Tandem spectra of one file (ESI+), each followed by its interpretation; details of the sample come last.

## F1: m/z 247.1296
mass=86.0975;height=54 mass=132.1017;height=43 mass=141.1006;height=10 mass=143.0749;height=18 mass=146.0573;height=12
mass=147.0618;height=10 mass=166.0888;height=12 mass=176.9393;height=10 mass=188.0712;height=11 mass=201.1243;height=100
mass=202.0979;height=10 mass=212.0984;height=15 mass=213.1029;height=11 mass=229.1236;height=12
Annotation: Losses from the precursor: CH2O2 to 201.1243. Low-mass fragments fit 86.0975 C5H12N+. Retention time: 175 s.

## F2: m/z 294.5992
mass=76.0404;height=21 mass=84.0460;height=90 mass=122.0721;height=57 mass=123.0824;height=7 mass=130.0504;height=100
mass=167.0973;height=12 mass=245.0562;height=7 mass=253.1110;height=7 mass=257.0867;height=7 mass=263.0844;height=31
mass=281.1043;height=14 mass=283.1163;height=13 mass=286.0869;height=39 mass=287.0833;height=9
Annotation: Low-mass fragments fit 76.0404 C2H6NO2+. Retention time: 178 s.

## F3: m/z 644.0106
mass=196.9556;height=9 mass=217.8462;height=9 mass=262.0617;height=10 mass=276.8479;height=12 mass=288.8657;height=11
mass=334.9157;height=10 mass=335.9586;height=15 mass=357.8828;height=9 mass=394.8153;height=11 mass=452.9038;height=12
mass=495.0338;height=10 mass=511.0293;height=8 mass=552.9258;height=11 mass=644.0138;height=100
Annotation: Likely inorganic or metal-containing ion. Confidence 0.65. Retention time: 154 s.

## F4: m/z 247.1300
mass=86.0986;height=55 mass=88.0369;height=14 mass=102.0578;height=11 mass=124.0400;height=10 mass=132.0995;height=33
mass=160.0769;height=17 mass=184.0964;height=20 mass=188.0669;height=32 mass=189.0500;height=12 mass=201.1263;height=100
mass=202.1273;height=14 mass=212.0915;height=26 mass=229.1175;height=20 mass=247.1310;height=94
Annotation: Tentative composition C10H19N2O5+. This scan alone may not settle the call. Retention time: 174 s.

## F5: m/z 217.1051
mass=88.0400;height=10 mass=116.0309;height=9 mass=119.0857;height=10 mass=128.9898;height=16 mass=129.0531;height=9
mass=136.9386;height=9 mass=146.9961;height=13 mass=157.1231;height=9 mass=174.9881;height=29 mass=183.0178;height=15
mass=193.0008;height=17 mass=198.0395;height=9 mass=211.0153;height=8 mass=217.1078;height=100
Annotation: Low-mass fragments fit 119.0857 C9H11+. Retention time: 178 s.

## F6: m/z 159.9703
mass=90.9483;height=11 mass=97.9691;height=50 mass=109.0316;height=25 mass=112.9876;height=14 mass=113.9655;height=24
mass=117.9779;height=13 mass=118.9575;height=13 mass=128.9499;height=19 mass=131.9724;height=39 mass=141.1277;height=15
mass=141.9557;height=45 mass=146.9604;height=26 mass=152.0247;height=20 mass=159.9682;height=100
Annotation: Likely inorganic or metal-containing ion. Confidence 0.65. Retention time: 155 s.

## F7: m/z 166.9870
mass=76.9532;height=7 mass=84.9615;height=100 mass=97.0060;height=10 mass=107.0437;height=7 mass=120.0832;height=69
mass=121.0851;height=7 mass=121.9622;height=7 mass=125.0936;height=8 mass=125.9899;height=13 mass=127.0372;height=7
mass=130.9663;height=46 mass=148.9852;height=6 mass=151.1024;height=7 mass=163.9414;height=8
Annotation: Likely inorganic or metal-containing ion. Confidence 0.80. Retention time: 157 s.

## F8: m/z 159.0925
mass=83.0506;height=4 mass=97.9729;height=4 mass=101.0644;height=3 mass=106.9959;height=3 mass=115.0564;height=7
mass=117.0599;height=6 mass=128.9479;height=3 mass=130.0658;height=14(C9H8N+) mass=131.0663;height=4 mass=132.0817;height=48(C9H10N+)
mass=141.9584;height=3 mass=142.0640;height=10 mass=146.9620;height=3 mass=159.0913;height=100(C10H11N2+ precursor)
Annotation: Composition C10H11N2+; not identified further. This scan alone may not settle the call. Confidence 0.97. Retention time: 169 s.
Possible structures (probability): 0.17 1,2,3,4-tetrahydropyrrolo[2,3-b]indole, c1ccc2c3c([nH]c2c1)NCC3 as [M+H]+; 0.03 2-amino-1-(1H-indol-3-yl)ethanol, NCC(O)c1c[nH]c2ccccc12 as [M+H-H2O]+; 0.80 something else

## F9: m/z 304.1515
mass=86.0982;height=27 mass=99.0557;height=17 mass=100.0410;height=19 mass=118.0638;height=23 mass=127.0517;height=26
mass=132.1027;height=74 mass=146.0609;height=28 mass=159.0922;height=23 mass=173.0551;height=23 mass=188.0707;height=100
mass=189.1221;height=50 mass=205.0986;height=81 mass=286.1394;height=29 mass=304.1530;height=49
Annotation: Low-mass fragments fit 132.1027 C6H14NO2+, 99.0557 C4H7N2O+. Ranked ion formulas (unconfirmed): C13H18N7O2+ (44% of fragment height). Retention time: 175 s.

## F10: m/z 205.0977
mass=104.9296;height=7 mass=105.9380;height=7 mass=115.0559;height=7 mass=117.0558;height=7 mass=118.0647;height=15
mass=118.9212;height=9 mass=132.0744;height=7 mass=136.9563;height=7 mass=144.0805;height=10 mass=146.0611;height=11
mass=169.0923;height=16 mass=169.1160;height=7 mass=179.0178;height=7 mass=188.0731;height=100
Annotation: Ion C11H13N2O2+, likely [M+H]+ of C11H12N2O2; structure open. Retention time: 163 s.

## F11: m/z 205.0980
mass=83.0143;height=7 mass=85.1082;height=6 mass=119.9470;height=7 mass=128.9432;height=7 mass=130.0647;height=13
mass=143.0740;height=9 mass=144.0812;height=23(C10H10N+) mass=145.9312;height=11 mass=146.0632;height=53 mass=159.0905;height=9
mass=162.9772;height=6 mass=188.0715;height=100(C11H10NO2+) mass=189.0747;height=16 mass=205.1010;height=17
Annotation: Ion C11H13N2O2+, likely [M+H]+ of C11H12N2O2; structure open. This scan alone may not settle the call. Confidence 0.71. Retention time: 164 s.

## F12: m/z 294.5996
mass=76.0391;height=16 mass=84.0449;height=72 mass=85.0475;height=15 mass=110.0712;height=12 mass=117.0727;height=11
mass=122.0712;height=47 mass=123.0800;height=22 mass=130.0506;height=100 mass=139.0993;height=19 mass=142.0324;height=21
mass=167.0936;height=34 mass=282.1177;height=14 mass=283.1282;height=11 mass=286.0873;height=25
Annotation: Low-mass fragments fit 84.0449 C4H6NO+, 76.0391 C2H6NO2+. Retention time: 177 s.

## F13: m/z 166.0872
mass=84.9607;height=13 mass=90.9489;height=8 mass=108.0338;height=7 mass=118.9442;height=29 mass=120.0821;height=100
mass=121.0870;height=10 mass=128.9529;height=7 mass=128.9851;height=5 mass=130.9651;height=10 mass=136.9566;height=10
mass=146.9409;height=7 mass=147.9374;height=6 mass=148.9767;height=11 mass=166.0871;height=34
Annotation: Losses from the precursor: CH2O2 to 120.0821. Low-mass fragments fit 120.0821 C8H10N+. Retention time: 145 s.

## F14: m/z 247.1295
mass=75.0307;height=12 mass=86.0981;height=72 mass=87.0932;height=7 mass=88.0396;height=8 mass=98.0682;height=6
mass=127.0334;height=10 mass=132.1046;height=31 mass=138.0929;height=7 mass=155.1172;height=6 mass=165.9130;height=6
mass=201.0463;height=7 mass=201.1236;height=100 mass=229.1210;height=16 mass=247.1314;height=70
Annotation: Tentative composition C10H19N2O5+. This scan alone may not settle the call. Retention time: 178 s.

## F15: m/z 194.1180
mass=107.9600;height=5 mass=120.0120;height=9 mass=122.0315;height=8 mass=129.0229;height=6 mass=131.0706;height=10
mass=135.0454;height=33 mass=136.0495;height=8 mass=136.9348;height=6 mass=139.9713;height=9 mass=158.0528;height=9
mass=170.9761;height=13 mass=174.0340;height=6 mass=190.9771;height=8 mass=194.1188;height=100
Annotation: Tentative composition C11H16NO2+. Retention time: 180 s.

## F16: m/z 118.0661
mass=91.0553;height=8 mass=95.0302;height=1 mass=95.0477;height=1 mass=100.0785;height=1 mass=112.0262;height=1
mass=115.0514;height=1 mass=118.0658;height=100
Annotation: Losses from the precursor: HCN to 91.0553. Low-mass fragments fit 91.0553 C7H7+. Retention time: 176 s.

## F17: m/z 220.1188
mass=85.0658;height=5(C5H9O+) mass=90.0565;height=41(C3H8NO2+) mass=91.0592;height=6 mass=98.0258;height=6 mass=103.0770;height=5
mass=116.0326;height=5 mass=124.0816;height=2 mass=136.9319;height=3 mass=142.0864;height=4(C7H12NO2+) mass=167.0060;height=3
mass=184.0989;height=26(C9H14NO3+) mass=188.0221;height=3 mass=202.1073;height=20 mass=220.1186;height=100(C9H18NO5+ precursor)
Annotation: [M+H]+ of C9H17NO5, probably pantothenic acid, CC(C)(CO)C(O)C(=O)NCCC(=O)O. Class: Organooxygen compounds. This scan alone may not settle the call. Confidence 0.83. Retention time: 166 s.
Possible structures for C9H17NO5 [M+H]+ (probability): 0.83 pantothenic acid, CC(C)(CO)C(O)C(=O)NCCC(=O)O; 0.17 something else

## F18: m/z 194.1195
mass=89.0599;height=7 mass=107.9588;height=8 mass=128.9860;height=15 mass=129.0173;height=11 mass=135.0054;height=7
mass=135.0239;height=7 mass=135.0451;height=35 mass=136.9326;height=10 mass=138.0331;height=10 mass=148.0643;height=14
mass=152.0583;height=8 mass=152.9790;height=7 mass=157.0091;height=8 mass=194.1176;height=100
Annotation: Likely inorganic or metal-containing ion. This scan alone may not settle the call. Confidence 0.74. Retention time: 181 s.

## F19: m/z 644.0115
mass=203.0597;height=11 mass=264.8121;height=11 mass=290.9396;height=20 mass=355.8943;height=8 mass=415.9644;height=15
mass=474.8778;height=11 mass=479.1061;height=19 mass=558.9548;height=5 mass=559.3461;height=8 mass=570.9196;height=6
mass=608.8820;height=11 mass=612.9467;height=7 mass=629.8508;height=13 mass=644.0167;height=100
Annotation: Likely inorganic or metal-containing ion. Confidence 0.65. Retention time: 156 s.

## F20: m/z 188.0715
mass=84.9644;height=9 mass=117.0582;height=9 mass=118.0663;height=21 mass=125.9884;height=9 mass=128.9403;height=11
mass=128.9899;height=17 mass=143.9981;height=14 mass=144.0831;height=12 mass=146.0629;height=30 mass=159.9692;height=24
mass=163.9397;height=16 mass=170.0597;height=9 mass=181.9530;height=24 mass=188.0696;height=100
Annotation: Losses from the precursor: C2H2O to 146.0629, CO2 to 144.0831. Low-mass fragments fit 118.0663 C8H8N+. Retention time: 165 s.

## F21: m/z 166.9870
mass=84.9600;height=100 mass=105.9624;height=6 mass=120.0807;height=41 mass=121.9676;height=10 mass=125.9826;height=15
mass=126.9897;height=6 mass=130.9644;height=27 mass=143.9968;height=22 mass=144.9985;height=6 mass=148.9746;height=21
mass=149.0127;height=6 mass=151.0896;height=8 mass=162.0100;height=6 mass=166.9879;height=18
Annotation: Likely inorganic or metal-containing ion. Confidence 0.80. Retention time: 153 s.

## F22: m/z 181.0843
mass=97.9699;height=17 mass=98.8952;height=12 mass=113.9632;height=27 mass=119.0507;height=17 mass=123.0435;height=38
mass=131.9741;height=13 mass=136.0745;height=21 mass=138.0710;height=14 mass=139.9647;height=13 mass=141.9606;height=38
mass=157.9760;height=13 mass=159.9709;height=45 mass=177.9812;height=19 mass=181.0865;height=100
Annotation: Likely inorganic or metal-containing ion. This scan alone may not settle the call. Confidence 0.74. Retention time: 179 s.

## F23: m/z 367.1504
mass=146.0588;height=20 mass=156.0815;height=15(C11H10N+) mass=170.0622;height=8 mass=188.0719;height=26(C11H10NO2+) mass=202.0859;height=7
mass=229.0963;height=36(C10H15NO5+•) mass=230.0999;height=11 mass=271.1059;height=7 mass=276.1239;height=11(C15H18NO4+) mass=331.1309;height=8(C17H19N2O5+)
mass=332.1117;height=16 mass=349.1402;height=100(C17H21N2O6+) mass=350.1435;height=27 mass=367.1515;height=20(C17H23N2O7+ precursor)
Annotation: [M+H]+ of C17H22N2O7; probably 1-beta-D-Glucopyranosyl-L-tryptophan, NC(Cc1cn(C2OC(CO)C(O)C(O)C2O)c2ccccc12)C(=O)O or a near isomer. Confidence 0.81. Retention time: 181 s.
Possible structures for C17H22N2O7 [M+H]+ (probability): 0.30 Tryptophan 2-C-mannoside, NC(Cc1c(C2OC(CO)C(O)C(O)C2O)[nH]c2ccccc12)C(=O)O; 0.22 1-beta-D-Glucopyranosyl-L-tryptophan, NC(Cc1cn(C2OC(CO)C(O)C(O)C2O)c2ccccc12)C(=O)O; 0.03 O=C(O)C1Cc2c([nH]c3ccccc23)C(C(O)C(O)C(O)C(O)CO)N1; 0.45 something else

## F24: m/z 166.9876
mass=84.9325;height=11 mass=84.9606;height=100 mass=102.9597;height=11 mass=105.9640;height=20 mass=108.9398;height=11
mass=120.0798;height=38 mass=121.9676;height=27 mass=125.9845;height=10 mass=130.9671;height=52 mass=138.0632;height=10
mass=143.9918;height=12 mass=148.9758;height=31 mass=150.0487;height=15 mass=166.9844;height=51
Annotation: Likely inorganic or metal-containing ion. Confidence 0.80. Retention time: 156 s.

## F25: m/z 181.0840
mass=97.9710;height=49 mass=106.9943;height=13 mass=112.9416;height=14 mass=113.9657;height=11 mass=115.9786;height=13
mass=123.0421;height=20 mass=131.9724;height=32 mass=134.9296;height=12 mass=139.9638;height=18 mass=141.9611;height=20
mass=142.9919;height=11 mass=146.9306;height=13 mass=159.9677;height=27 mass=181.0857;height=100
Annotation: Likely inorganic or metal-containing ion. This scan alone may not settle the call. Confidence 0.78. Retention time: 162 s.

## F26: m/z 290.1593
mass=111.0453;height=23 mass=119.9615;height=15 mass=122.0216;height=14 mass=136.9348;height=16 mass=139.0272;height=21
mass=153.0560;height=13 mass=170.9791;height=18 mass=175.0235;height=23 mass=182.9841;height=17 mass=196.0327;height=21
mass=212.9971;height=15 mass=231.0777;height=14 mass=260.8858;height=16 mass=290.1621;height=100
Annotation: Low-mass fragments fit 111.0453 C6H7O2+. Retention time: 147 s.

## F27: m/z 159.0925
mass=83.0113;height=1 mass=105.0703;height=2(C8H9+) mass=106.9925;height=6 mass=115.0578;height=3 mass=117.0588;height=5(C8H7N+•)
mass=118.0667;height=2(C8H8N+) mass=125.0047;height=3 mass=130.0651;height=13(C9H8N+) mass=131.0741;height=4(C9H9N+•) mass=132.0815;height=27(C9H10N+)
mass=133.0843;height=2 mass=142.0649;height=7 mass=144.0851;height=2 mass=159.0930;height=100(C10H11N2+ precursor)
Annotation: Tentative composition C10H11N2+. This scan alone may not settle the call. Confidence 0.89. Retention time: 171 s.
Possible structures (probability): 0.15 1,2,3,4-tetrahydropyrrolo[2,3-b]indole, c1ccc2c3c([nH]c2c1)NCC3 as [M+H]+; 0.03 2-amino-1-(1H-indol-3-yl)ethanol, NCC(O)c1c[nH]c2ccccc12 as [M+H-H2O]+; 0.82 something else

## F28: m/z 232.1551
mass=85.0295;height=47(C4H5O2+) mass=86.0319;height=2 mass=105.0342;height=2(C7H5O+) mass=113.9652;height=4 mass=119.0873;height=2
mass=127.0979;height=2 mass=138.9080;height=2 mass=139.0803;height=2 mass=158.9610;height=3 mass=162.9709;height=9
mass=173.0822;height=19(C8H13O4+) mass=186.9471;height=2 mass=208.9742;height=4 mass=232.1554;height=100(C11H22NO4+ precursor)
Annotation: Tentative composition C11H22NO4+. Confidence 0.88. Retention time: 157 s.

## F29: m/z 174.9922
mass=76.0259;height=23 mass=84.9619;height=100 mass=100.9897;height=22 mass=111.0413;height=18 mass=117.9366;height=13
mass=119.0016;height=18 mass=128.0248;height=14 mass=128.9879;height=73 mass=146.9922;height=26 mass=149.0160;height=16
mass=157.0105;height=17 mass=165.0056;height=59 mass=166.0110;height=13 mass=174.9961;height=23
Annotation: Probably not a sample metabolite as such: calcium adduct ion, CaC4H7O5+. This scan alone may not settle the call. Confidence 0.77. Retention time: 149 s.

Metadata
Source: Mus musculus
Acquired on: maXis 4G
Setting: germ-free
Dose: undiluted
Material: peripheral blood plasma
Extract: methanol
Study: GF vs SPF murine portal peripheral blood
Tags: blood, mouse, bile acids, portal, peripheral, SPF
